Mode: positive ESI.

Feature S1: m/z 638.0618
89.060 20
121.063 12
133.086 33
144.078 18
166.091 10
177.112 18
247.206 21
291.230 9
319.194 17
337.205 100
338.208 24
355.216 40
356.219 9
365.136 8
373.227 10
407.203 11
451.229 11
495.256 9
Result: Small ions: 89.060 C4H9O2+. Commonly read as 89.060 (polyethylene glycol unit), though other structures fit. tR 413 s.

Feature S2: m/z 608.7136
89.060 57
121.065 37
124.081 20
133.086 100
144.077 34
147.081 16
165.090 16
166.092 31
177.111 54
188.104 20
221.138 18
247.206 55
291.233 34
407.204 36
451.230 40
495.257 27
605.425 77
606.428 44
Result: Small ions: 89.060 C4H9O2+. Commonly read as 89.060 (polyethylene glycol unit), though other structures fit. tR 413 s.

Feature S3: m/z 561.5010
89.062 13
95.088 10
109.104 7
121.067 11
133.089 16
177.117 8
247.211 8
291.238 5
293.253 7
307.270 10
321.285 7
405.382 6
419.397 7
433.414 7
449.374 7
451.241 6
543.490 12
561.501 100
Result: Neutral losses: H2O to 543.490. tR 414 s.

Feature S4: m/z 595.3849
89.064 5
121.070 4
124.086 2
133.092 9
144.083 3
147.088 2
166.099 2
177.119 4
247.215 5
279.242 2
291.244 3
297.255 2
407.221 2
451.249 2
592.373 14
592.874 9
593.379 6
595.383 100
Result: Tentative composition C31H56NaO9+. This scan alone may not settle the call. tR 423 s.

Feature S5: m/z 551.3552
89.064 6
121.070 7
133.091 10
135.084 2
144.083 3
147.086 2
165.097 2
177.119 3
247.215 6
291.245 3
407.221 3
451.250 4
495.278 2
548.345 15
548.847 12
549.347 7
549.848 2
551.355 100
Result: Tentative composition C29H52NaO8+. This ion alone may not settle the call. tR 423 s.

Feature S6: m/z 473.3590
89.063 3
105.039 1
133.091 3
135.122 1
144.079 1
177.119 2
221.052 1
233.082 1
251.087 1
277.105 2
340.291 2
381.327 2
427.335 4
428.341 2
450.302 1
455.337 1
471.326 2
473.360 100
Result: Tentative composition C30H49O4+. This scan alone may not settle the call. tR 429 s.

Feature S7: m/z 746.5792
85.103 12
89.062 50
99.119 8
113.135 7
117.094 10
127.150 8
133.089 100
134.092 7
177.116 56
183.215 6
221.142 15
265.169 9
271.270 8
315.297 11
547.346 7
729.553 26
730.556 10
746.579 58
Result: Neutral losses: NH3 to 729.553. Small ions: 127.150 C9H19+, 99.119 C7H15+, 85.103 C6H13+. tR 437 s.

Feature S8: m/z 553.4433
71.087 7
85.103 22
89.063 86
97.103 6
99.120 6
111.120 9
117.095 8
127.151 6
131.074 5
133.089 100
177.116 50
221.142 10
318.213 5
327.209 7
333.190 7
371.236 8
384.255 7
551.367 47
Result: Tentative composition C28H61N2O8+. This ion alone may not settle the call. (p = 0.89). tR 437 s.
Peak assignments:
- m/z 371.236 C15H35N2O8+
- m/z 97.103 C7H13+
- m/z 85.103 C6H13+
- m/z 71.087 C5H11+

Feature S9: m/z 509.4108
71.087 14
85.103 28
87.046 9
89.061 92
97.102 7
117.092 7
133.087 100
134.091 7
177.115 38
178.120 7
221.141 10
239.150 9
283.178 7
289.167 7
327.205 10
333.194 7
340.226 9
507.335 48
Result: Tentative composition C27H57O8+. (p = 0.52). tR 438 s.
Peak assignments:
- m/z 327.205 C14H31O8+
- m/z 283.178 C12H27O7+
- m/z 239.150 C10H23O6+
- m/z 117.092 C6H13O2+
- m/z 97.102 C7H13+
- m/z 87.046 C4H7O2+
- m/z 85.103 C6H13+
- m/z 71.087 C5H11+
Possible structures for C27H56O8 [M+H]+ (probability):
- CCCCCCCCCCCCCOCCOCCOCCOCCOCCOCCOCCO, p=0.21
- CC(C)CCCCCCCCCCOCCOCCOCCOCCOCCOCCOCCO, p=0.04
- something else, p=0.75

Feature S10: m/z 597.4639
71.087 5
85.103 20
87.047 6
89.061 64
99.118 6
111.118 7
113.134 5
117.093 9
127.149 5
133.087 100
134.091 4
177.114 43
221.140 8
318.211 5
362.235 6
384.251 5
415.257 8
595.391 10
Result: C31H65O10+; most likely C31H64O10 as [M+H]+. No structure assigned. This scan alone may not settle the call. (p = 0.76). tR 439 s.
Peak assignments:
- m/z 415.257 C18H39O10+
- m/z 221.140 C10H21O5+
- m/z 177.114 C8H17O4+
- m/z 133.087 C6H13O3+
- m/z 127.149 C9H19+
- m/z 117.093 C6H13O2+
- m/z 113.134 C8H17+
- m/z 111.118 C8H15+
- m/z 99.118 C7H15+
- m/z 89.061 C4H9O2+
- m/z 85.103 C6H13+
- m/z 71.087 C5H11+
Possible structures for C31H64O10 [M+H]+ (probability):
- CCCCCCCCCCCCCOCCOCCOCCOCCOCCOCCOCCOCCOCCO, p=0.19
- CC(C)CCCCCCCCCCOCCOCCOCCOCCOCCOCCOCCOCCOCCO, p=0.03
- something else, p=0.78

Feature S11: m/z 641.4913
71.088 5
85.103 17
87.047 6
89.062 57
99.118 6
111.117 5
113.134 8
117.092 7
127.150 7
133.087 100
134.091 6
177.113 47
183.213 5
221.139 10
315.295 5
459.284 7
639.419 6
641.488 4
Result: [M+H]+ of C33H68O11; a weak lead is C13-Alcohol-10-ethoxylate, CCCCCCCCCCCCCOCCOCCOCCOCCOCCOCCOCCOCCOCCOCCO or something close to it. Class: Organooxygen compounds. (p = 0.51). tR 439 s.
Peak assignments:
- m/z 641.488 precursor
- m/z 459.284 C20H43O11+
- m/z 221.139 C10H21O5+
- m/z 183.213 C13H27+
- m/z 177.113 C8H17O4+
- m/z 133.087 C6H13O3+
- m/z 127.150 C9H19+
- m/z 117.092 C6H13O2+
- m/z 113.134 C8H17+
- m/z 111.117 C8H15+
- m/z 99.118 C7H15+
- m/z 89.062 C4H9O2+
- m/z 85.103 C6H13+
- m/z 71.088 C5H11+
Possible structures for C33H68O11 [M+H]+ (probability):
- C13-Alcohol-10-ethoxylate, CCCCCCCCCCCCCOCCOCCOCCOCCOCCOCCOCCOCCOCCOCCO, p=0.34
- CC(C)CCCCCCCCCCOCCOCCOCCOCCOCCOCCOCCOCCOCCOCCO, p=0.03
- something else, p=0.63

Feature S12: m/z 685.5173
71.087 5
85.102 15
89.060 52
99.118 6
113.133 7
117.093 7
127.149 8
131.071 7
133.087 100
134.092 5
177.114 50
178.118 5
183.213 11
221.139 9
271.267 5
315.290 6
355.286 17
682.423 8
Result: [M+H]+ of C35H72O12; a weak lead is CCCCCCCCCCCCCOCCOCCOCCOCCOCCOCCOCCOCCOCCOCCOCCO or something close to it. Class: Organooxygen compounds. (p = 0.50). tR 440 s.
Peak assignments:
- m/z 355.286 C21H39O4+
- m/z 315.290 C19H39O3+
- m/z 271.267 C17H35O2+
- m/z 221.139 C10H21O5+
- m/z 183.213 C13H27+
- m/z 177.114 C8H17O4+
- m/z 133.087 C6H13O3+
- m/z 131.071 C6H11O3+
- m/z 127.149 C9H19+
- m/z 117.093 C6H13O2+
- m/z 113.133 C8H17+
- m/z 99.118 C7H15+
- m/z 89.060 C4H9O2+
- m/z 85.102 C6H13+
- m/z 71.087 C5H11+
Possible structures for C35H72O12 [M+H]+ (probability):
- CCCCCCCCCCCCCOCCOCCOCCOCCOCCOCCOCCOCCOCCOCCOCCO, p=0.42
- CC(C)CCCCCCCCCCOCCOCCOCCOCCOCCOCCOCCOCCOCCOCCOCCO, p=0.05
- something else, p=0.53

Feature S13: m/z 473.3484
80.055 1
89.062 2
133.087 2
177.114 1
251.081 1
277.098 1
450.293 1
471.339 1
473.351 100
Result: Tentative composition C24H50NaO7+. This scan alone may not settle the call. tR 442 s.

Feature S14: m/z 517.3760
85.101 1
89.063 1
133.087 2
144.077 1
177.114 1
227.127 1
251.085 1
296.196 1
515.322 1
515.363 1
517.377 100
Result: C26H54NaO8+; most likely C26H54O8 as [M+Na]+. No structure assigned. Class: Organooxygen compounds. This ion alone may not settle the call. (p = 0.85). tR 442 s.
Peak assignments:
- m/z 517.377 precursor
- m/z 177.114 C8H17O4+
- m/z 133.087 C6H13O3+
- m/z 85.101 C6H13+

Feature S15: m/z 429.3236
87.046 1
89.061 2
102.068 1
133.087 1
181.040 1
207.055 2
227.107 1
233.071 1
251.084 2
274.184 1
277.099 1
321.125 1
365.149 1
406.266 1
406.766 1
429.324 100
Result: Small ions: 89.061 C4H9O2+, 87.046 C4H7O2+. Commonly read as 89.061 (polyethylene glycol unit), though other structures fit. tR 443 s.

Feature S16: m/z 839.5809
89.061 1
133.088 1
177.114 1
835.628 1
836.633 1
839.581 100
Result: Tentative composition C41H84NaO15+. This scan alone may not settle the call. (p = 0.67). tR 444 s.
Peak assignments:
- m/z 839.581 precursor
- m/z 177.114 C8H17O4+
- m/z 133.088 C6H13O3+
- m/z 89.061 C4H9O2+
Possible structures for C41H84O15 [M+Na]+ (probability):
- CCCCCCCCCCCCCOCCOCCOCCOCCOCCOCCOCCOCCOCCOCCOCCOCCOCCOCCO, p=0.29
- CC(C)CCCCCCCCCCOCCOCCOCCOCCOCCOCCOCCOCCOCCOCCOCCOCCOCCOCCO, p=0.03
- something else, p=0.68

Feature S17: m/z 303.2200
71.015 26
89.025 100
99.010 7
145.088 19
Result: C16H31O5+; most likely C16H30O5 as [M+H]+. No structure assigned. This scan alone may not settle the call. (p = 0.84). tR 447 s.
Peak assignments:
- m/z 145.088 C7H13O3+
- m/z 99.010 C4H3O3+
- m/z 89.025 C3H5O3+
- m/z 71.015 C3H3O2+
Possible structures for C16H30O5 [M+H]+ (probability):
- dibutyl 2-butoxybutanedioate, CCCCOC(=O)CC(OCCCC)C(=O)OCCCC, p=0.47
- bis(2-methylpropyl) 2-(2-methylpropoxy)butanedioate, CC(C)COC(=O)CC(OCC(C)C)C(=O)OCC(C)C, p=0.08
- something else, p=0.45

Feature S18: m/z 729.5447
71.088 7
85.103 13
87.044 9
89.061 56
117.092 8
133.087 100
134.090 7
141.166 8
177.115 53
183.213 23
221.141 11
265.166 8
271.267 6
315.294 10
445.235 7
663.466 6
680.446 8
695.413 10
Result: Tentative composition C37H77O13+. This ion alone may not settle the call. (p = 0.68). tR 447 s.
Peak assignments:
- m/z 663.466 C35H67O11+
- m/z 315.294 C19H39O3+
- m/z 271.267 C17H35O2+
- m/z 265.166 C12H25O6+
- m/z 221.141 C10H21O5+
- m/z 183.213 C13H27+
- m/z 177.115 C8H17O4+
- m/z 141.166 C10H21+
- m/z 133.087 C6H13O3+
- m/z 117.092 C6H13O2+
- m/z 89.061 C4H9O2+
- m/z 87.044 C4H7O2+
- m/z 85.103 C6H13+

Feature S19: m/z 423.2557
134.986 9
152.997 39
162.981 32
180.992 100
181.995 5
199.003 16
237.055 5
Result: [M+H]+ of C20H39O7P; best candidate, uncertain: dibutyl 2-dibutoxyphosphorylbutanedioate, CCCCOC(=O)CC(C(=O)OCCCC)P(=O)(OCCCC)OCCCC. This scan alone may not settle the call. (p = 0.50). tR 448 s.
Peak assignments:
- m/z 237.055 C8H14O6P+
- m/z 180.992 C4H6O6P+
- m/z 162.981 C4H4O5P+
- m/z 152.997 C3H6O5P+
- m/z 134.986 C3H4O4P+
Possible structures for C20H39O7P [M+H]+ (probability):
- dibutyl 2-dibutoxyphosphorylbutanedioate, CCCCOC(=O)CC(C(=O)OCCCC)P(=O)(OCCCC)OCCCC, p=0.50
- something else, p=0.50

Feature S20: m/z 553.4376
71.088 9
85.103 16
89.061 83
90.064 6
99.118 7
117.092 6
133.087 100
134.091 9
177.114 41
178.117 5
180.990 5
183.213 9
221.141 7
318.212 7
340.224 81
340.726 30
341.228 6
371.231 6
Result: C29H61O9+; most likely C29H60O9 as [M+H]+. No structure assigned. This scan alone may not settle the call. (p = 0.73). tR 449 s.
Peak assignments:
- m/z 371.231 C16H35O9+
- m/z 221.141 C10H21O5+
- m/z 183.213 C13H27+
- m/z 177.114 C8H17O4+
- m/z 133.087 C6H13O3+
- m/z 117.092 C6H13O2+
- m/z 99.118 C7H15+
- m/z 89.061 C4H9O2+
- m/z 85.103 C6H13+
- m/z 71.088 C5H11+
Possible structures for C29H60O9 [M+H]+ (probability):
- CCCCCCCCCCCCCOCCOCCOCCOCCOCCOCCOCCOCCO, p=0.17
- something else, p=0.83

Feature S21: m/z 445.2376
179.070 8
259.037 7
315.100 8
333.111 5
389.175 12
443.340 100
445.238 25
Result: Tentative composition C20H39NaO7P+. This scan alone may not settle the call. Some main peaks are unassigned, so the spectrum may be mixed. tR 449 s.

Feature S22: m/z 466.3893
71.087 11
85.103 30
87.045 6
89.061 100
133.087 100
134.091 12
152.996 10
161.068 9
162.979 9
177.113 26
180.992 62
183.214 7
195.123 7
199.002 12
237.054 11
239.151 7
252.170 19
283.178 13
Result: Small ions: 89.061 C4H9O2+, 87.045 C4H7O2+, 85.103 C6H13+, 71.087 C5H11+. Commonly read as 89.061 (polyethylene glycol unit), though other structures fit. tR 452 s.

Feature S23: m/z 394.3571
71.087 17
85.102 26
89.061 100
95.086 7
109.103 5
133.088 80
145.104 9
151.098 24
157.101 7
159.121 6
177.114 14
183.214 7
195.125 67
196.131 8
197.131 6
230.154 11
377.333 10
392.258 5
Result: C21H48NO5+; most likely C21H44O5 as [M+NH4]+. No structure assigned. Class: Organooxygen compounds. This scan alone may not settle the call. (p = 0.89). tR 453 s.
Peak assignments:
- m/z 195.125 C8H19O5+
- m/z 151.098 C6H15O4+
- m/z 109.103 C8H13+
- m/z 95.086 C7H11+
- m/z 85.102 C6H13+
- m/z 71.087 C5H11+
Possible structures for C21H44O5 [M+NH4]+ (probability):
- 2-[2-[2-(2-tridecoxyethoxy)ethoxy]ethoxy]ethanol, CCCCCCCCCCCCCOCCOCCOCCOCCO, p=0.12
- 2-[2-[2-(2-tridecan-7-yloxyethoxy)ethoxy]ethoxy]ethanol, CCCCCCC(CCCCCC)OCCOCCOCCOCCO, p=0.06
- CCCCCCCCCCCC(C)OCCOCCOCCOCCO (in silico), p=0.04
- something else, p=0.78

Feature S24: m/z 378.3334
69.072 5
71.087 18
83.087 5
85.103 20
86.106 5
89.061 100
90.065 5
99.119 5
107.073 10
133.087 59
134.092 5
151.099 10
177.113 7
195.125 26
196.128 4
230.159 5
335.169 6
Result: Small ions: 89.061 C4H9O2+, 85.103 C6H13+, 71.087 C5H11+. Commonly read as 89.061 (polyethylene glycol unit), though other structures fit. tR 453 s.

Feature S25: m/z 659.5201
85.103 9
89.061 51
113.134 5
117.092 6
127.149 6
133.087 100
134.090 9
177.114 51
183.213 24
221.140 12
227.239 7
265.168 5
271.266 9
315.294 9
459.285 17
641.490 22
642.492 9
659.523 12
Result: Tentative composition C39H72NaO6+. This spectrum alone may not be enough to confirm it. (p = 0.54). tR 455 s.
Peak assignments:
- m/z 659.523 precursor
- m/z 315.294 C19H39O3+
- m/z 271.266 C17H35O2+
- m/z 265.168 C12H25O6+
- m/z 227.239 C15H31O+
- m/z 183.213 C13H27+
- m/z 127.149 C9H19+
- m/z 117.092 C6H13O2+
- m/z 113.134 C8H17+
- m/z 85.103 C6H13+

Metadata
Species: Homo sapiens
Acquired on: maXis
Preparation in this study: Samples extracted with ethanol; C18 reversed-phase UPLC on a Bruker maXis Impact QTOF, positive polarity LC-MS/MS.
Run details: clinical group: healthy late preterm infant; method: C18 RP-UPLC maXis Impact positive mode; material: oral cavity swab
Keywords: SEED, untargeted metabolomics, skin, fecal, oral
